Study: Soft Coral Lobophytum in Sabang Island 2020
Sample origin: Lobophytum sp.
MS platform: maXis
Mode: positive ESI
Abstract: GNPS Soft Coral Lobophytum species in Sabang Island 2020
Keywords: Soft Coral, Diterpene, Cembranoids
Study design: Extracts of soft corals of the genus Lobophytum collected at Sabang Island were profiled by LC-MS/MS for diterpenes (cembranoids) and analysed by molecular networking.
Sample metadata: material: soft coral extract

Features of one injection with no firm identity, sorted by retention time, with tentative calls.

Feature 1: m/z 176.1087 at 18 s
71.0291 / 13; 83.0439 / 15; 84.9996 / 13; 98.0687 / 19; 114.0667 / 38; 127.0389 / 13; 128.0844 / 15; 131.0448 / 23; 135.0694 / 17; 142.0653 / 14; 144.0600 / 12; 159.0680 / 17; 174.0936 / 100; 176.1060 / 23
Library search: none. Formula: undetermined.

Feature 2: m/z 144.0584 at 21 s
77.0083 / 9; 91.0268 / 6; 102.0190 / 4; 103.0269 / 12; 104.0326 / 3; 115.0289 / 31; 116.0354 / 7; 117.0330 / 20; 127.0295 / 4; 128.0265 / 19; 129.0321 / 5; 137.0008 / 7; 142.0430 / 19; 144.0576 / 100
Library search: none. Formula: undetermined. Low-mass fragments fit 117.0330 C8H5O+.

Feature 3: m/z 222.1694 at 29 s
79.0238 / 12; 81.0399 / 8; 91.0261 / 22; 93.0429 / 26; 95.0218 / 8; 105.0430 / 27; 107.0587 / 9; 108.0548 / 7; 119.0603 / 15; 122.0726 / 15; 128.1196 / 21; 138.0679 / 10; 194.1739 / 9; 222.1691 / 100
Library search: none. Formula: undetermined. Precursor loses CO to 194.1739. Low-mass fragments fit 119.0603 C7H7N2+.

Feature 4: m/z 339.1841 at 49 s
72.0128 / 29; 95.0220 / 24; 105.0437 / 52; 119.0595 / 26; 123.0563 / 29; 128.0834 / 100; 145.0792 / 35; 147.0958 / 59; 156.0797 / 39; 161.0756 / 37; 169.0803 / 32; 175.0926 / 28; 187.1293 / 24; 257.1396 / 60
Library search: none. Formula: undetermined.

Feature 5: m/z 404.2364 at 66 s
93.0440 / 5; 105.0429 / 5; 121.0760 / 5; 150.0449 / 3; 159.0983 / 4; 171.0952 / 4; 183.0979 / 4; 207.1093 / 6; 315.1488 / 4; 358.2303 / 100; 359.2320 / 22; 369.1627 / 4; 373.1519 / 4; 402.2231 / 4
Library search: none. Ranked ion formulas (unconfirmed): C22H34N3O2S+ 0.12. Precursor loses CH2O2 to 358.2303.

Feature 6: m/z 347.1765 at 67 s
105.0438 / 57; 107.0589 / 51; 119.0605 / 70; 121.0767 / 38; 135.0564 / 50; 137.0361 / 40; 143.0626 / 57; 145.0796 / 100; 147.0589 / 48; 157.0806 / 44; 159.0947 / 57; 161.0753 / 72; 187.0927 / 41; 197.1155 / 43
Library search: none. Formula: undetermined. Low-mass fragments fit 119.0605 C7H7N2+.

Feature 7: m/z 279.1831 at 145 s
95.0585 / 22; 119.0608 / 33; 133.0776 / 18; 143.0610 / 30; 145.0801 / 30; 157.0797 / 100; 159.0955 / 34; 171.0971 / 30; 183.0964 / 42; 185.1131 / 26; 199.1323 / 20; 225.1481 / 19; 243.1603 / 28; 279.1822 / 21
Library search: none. Formula: undetermined. Low-mass fragments fit 119.0608 C7H7N2+.

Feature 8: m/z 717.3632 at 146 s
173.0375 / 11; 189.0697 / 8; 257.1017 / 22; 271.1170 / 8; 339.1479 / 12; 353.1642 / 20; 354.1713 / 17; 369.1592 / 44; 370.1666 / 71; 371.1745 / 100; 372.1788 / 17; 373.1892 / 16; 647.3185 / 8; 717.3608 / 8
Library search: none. Ranked ion formulas (unconfirmed): C34H57N2O12S+ 0.20.

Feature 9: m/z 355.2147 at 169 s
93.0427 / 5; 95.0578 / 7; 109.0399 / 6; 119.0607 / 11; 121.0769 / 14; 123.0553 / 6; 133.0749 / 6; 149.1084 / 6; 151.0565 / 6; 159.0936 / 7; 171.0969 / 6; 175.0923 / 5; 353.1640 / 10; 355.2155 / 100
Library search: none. Formula: undetermined. Low-mass fragments fit 123.0553 C6H7N2O+, 119.0607 C7H7N2+, 109.0399 C5H5N2O+.

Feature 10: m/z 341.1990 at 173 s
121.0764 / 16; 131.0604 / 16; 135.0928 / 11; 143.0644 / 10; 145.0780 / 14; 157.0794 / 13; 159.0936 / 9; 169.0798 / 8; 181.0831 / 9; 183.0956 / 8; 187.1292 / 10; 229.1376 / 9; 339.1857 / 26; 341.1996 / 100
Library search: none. Formula: undetermined.

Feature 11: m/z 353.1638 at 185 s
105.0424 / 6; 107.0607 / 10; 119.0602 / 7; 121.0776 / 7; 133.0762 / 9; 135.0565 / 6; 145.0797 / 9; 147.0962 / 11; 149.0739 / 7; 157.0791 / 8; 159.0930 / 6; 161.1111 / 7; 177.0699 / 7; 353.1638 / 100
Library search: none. Formula: undetermined. Low-mass fragments fit 119.0602 C7H7N2+, 107.0607 C6H7N2+.

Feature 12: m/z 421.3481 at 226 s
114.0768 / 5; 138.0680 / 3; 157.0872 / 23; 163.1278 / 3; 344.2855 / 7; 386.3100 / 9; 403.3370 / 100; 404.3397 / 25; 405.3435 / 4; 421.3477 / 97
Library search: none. Ranked ion formulas (unconfirmed): C30H45O+ 0.37. Precursor loses H2O to 403.3370.

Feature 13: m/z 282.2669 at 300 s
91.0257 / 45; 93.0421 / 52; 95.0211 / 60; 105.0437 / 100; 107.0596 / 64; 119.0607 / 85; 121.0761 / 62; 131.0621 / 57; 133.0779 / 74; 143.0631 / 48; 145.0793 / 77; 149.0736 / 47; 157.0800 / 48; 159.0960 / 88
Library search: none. Formula: undetermined.

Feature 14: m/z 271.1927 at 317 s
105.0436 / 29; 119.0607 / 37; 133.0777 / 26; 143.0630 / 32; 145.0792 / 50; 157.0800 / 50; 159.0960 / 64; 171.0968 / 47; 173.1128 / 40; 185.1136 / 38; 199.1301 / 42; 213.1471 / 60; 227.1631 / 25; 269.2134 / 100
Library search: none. Formula: undetermined. Low-mass fragments fit 119.0607 C7H7N2+.

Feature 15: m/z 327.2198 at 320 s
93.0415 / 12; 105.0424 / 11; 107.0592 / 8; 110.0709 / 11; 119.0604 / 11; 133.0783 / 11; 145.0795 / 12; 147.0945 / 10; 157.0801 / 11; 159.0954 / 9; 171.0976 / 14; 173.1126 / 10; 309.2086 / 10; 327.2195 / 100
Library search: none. Formula: undetermined. Precursor loses H2O to 309.2086. Low-mass fragments fit 119.0604 C7H7N2+, 110.0709 C5H8N3+. Commonly read as 110.0709 (histidine immonium), though other structures fit.

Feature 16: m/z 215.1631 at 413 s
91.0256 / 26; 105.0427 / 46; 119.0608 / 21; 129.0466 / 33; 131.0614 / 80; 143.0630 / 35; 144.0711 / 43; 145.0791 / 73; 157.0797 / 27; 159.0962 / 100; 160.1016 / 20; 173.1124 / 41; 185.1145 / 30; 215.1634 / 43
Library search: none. Formula: undetermined.

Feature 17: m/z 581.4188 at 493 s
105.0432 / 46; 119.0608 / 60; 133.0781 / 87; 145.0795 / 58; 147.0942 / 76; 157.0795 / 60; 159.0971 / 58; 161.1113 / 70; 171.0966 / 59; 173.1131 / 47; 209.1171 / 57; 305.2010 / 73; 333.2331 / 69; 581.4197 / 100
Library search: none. Formula: undetermined. Low-mass fragments fit 119.0608 C7H7N2+.

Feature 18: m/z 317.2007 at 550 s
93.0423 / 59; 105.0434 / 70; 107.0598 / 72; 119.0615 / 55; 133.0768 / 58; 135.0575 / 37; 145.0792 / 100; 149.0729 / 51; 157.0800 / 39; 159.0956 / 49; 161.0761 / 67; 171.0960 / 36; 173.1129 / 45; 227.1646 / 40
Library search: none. Formula: undetermined.

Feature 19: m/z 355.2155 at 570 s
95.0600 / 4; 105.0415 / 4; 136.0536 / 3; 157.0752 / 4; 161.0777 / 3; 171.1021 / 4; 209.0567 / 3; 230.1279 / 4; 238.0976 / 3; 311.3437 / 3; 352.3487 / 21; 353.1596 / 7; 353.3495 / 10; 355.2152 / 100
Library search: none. Formula: undetermined. Low-mass fragments fit 95.0600 C5H7N2+.

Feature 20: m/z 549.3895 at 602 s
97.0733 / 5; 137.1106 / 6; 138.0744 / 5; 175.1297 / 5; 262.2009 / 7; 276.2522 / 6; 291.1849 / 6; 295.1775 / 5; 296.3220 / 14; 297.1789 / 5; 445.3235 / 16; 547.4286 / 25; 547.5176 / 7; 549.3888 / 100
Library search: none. Formula: undetermined.

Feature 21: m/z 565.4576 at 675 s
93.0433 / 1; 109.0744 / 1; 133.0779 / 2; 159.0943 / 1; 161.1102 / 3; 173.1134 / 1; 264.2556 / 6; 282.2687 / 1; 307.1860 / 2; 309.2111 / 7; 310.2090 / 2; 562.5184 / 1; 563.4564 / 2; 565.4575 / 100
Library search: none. Formula: undetermined.

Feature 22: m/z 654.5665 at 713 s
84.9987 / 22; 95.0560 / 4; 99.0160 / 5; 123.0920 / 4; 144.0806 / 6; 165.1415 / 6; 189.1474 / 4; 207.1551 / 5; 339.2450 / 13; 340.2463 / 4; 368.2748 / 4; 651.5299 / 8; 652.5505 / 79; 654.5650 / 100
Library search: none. Formula: undetermined. Low-mass fragments fit 144.0806 C10H10N+, 123.0920 C7H11N2+.

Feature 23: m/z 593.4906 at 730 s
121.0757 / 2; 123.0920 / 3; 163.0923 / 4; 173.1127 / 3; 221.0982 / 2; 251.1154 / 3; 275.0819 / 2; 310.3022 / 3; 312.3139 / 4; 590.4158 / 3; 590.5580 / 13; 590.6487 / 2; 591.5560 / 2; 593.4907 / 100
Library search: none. Formula: undetermined. Low-mass fragments fit 123.0920 C7H11N2+.

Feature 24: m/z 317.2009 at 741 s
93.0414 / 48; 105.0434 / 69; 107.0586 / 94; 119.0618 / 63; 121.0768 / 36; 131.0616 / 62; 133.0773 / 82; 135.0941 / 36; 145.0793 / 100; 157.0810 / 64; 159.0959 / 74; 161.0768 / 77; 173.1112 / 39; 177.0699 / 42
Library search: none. Formula: undetermined.
